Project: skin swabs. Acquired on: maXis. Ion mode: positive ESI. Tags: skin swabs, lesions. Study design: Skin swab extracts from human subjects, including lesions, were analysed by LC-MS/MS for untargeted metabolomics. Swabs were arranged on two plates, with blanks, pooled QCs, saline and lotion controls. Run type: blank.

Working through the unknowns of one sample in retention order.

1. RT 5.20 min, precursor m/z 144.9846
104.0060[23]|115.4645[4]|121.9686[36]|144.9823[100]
Ion formula probably C5H2N2NaS+. This scan alone may not settle the call.

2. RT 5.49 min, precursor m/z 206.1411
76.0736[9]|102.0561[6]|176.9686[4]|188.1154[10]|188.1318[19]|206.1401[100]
Composition C9H20NO4+; not identified further. This scan alone may not settle the call.

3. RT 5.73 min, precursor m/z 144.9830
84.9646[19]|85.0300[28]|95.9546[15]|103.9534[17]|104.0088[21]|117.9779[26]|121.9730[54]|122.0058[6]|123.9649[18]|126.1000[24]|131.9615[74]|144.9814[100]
Ion formula probably C5H2N2NaS+. Some main peaks are unassigned, so the spectrum may be mixed.

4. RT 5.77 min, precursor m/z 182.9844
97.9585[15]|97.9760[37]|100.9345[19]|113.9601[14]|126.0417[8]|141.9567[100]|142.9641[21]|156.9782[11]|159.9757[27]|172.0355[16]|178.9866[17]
Reads as inorganic or metal-containing ion. This scan alone may not settle the call.

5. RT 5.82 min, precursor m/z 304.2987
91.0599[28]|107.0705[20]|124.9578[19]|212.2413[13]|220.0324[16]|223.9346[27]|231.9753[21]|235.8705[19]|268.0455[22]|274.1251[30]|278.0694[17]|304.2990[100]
Composition C21H38N+; not identified further. This scan alone may not settle the call. Some main peaks are unassigned, so the spectrum may be mixed.

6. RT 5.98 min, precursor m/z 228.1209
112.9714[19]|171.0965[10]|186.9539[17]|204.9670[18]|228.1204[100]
Ion formula probably C9H19NNaO4+. Another ion of the same compound would help confirm this.

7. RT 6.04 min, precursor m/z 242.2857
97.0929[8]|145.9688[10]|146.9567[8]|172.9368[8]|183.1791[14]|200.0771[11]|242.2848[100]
Ion formula probably C16H36N+. This scan alone may not settle the call.

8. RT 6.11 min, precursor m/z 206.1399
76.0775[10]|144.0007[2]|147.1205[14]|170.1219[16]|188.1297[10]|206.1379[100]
Composition C9H20NO4+; not identified further.

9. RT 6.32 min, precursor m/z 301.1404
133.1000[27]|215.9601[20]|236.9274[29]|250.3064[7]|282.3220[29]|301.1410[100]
Composition C16H22NaO4+; not identified further. Another ion of the same compound would help confirm this.

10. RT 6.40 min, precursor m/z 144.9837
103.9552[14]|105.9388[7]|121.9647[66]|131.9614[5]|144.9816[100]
Probably not a sample metabolite as such: chromium adduct ion, CrC2H7NO3+. This scan alone may not settle the call.

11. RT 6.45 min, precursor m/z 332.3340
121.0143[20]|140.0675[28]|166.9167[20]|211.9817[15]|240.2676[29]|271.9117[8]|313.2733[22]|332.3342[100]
Ion formula probably C23H42N+. This scan alone may not settle the call.

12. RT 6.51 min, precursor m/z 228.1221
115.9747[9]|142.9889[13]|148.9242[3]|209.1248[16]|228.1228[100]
Ion formula probably C9H19NNaO4+. Another ion of the same compound would help confirm this.

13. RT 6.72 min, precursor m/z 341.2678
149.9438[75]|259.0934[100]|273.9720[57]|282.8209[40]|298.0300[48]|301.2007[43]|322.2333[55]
Ion formula probably C18H38NaO4+. Another ion of the same compound would help confirm this.

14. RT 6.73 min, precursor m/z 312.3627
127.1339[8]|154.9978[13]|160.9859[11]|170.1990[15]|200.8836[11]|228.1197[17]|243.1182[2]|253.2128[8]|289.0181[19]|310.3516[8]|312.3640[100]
Ion formula probably C21H46N+. This scan alone may not settle the call.

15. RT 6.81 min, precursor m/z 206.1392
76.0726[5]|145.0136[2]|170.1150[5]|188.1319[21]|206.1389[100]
Composition C9H20NO4+; not identified further. This scan alone may not settle the call.

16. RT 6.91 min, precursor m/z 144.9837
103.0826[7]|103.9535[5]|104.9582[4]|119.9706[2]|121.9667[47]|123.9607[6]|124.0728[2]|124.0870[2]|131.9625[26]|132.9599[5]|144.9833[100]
Ion formula probably C5H2N2NaS+. This scan alone may not settle the call.

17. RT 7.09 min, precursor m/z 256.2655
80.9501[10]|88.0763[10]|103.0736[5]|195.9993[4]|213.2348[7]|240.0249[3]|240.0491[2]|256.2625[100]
Ion formula probably C16H34NO+. This scan alone may not settle the call.

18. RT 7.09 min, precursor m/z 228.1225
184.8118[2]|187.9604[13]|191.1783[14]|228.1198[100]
Ion formula probably C9H19NNaO4+. Another ion of the same compound would help confirm this.

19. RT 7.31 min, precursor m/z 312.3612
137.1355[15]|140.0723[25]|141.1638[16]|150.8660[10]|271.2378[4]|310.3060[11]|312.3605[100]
No confident formula. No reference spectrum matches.

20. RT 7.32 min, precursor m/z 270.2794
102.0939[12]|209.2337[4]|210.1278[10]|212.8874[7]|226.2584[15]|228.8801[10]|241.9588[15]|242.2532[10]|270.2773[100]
Ion formula probably C17H36NO+. This scan alone may not settle the call.

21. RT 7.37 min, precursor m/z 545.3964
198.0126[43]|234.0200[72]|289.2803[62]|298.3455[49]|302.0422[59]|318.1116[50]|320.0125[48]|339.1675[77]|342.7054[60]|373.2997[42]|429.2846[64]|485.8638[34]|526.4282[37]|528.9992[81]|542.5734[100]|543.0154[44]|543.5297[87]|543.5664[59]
Ion formula probably C28H58NaO8+. Another ion of the same compound would help confirm this.

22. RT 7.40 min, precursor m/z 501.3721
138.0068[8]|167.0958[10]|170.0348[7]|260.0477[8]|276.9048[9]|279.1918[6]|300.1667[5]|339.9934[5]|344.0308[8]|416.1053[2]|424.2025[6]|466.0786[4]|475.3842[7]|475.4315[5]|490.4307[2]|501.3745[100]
Ion formula probably C26H54NaO7+. Another ion of the same compound would help confirm this.

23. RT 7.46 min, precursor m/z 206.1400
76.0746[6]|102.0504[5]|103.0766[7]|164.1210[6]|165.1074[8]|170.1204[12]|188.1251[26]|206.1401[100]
Composition C9H20NO4+; not identified further. This scan alone may not settle the call.

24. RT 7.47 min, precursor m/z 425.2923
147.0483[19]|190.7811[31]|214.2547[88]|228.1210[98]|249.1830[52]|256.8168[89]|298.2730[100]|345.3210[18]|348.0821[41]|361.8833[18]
Ion formula probably C22H42NaO6+. Another ion of the same compound would help confirm this.

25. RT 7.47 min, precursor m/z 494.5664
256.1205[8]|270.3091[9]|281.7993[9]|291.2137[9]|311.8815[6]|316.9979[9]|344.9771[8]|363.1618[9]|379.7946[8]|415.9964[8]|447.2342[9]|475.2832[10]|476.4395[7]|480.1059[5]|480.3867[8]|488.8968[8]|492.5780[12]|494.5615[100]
Ion formula probably C34H72N+. This scan alone may not settle the call.
